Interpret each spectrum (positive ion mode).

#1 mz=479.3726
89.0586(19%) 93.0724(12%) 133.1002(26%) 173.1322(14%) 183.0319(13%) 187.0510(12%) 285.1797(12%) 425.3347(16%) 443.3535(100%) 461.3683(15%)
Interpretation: The ion is C29H51O5+. This scan alone may not settle the call. Retention time: 6.9 min.

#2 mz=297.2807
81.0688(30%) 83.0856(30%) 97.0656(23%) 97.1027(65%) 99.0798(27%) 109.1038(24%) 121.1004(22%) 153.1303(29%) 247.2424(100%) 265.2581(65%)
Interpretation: Best ion formula, uncertain: C19H37O2+. Retention time: 6.9 min.

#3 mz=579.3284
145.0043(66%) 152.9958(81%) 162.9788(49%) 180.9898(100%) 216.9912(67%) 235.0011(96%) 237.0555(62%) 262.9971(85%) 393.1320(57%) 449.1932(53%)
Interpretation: Best ion formula, uncertain: C28H52O10P+. Retention time: 7.0 min.
Peak formulas, by exact mass: m/z 145.0043 C5H6O3P+; m/z 152.9958 C3H6O5P+; m/z 162.9788 C4H4O5P+; m/z 180.9898 C4H6O6P+; m/z 235.0011 C7H8O7P+; m/z 237.0555 C15H9O3+; m/z 393.1320 C16H26O9P+; m/z 449.1932 C20H34O9P+

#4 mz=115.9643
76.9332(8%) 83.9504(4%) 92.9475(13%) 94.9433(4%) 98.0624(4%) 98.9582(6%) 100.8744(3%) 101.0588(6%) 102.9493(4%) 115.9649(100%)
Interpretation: Reads as inorganic or metal-containing ion. Retention time: 7.1 min.

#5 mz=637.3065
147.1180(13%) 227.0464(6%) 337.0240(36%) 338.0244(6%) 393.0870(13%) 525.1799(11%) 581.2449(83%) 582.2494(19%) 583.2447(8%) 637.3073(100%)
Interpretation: Best ion formula, uncertain: C33H51O8P2+. Retention time: 7.1 min.
Ranked candidates for C33H50O8P2 [M+H]+: 48% CC(C)(C)c1ccc(OP2(=O)OCC3(CO2)COP(=O)(Oc2ccc(C(C)(C)C)cc2C(C)(C)C)OC3)c(C(C)(C)C)c1; 52% something else
Peak formulas, by exact mass: m/z 147.1180 C11H15+; m/z 227.0464 C10H12O4P+; m/z 337.0240 C11H15O8P2+; m/z 393.0870 C15H23O8P2+; m/z 525.1799 C25H35O8P2+; m/z 581.2449 C29H43O8P2+ loss of C4H8; m/z 637.3073 C33H51O8P2+ precursor

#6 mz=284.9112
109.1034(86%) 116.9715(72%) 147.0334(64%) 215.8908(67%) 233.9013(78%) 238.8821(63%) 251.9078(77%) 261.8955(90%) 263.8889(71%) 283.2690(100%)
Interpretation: Reads as inorganic or metal-containing ion. Retention time: 7.1 min.

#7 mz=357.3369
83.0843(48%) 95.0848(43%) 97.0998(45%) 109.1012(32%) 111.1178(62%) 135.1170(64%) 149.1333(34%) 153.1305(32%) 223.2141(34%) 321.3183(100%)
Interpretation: The ion is C22H45O3+. This scan alone may not settle the call. Retention time: 7.2 min.

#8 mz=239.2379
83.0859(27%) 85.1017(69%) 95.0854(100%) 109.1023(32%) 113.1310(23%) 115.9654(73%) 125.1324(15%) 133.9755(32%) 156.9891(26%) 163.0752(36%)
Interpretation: Best ion formula, uncertain: C16H31O+. Retention time: 7.2 min.

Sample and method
Organism or sample type: Homo sapiens
Instrument: maXis
Preparation in this study: Stool extracted with ethanol/methanol, injected in 50% MeOH, C18 reversed-phase UHPLC, Bruker maXis Impact, positive-mode LC-MS/MS.
Sample metadata: recent antibiotic use: <6 months; material: stool; clinical group: rotavirus vaccine responder; extract: ethanol extraction
Data set: CMI - UVA Fecal Metabolomics 10.11.2018
Accession: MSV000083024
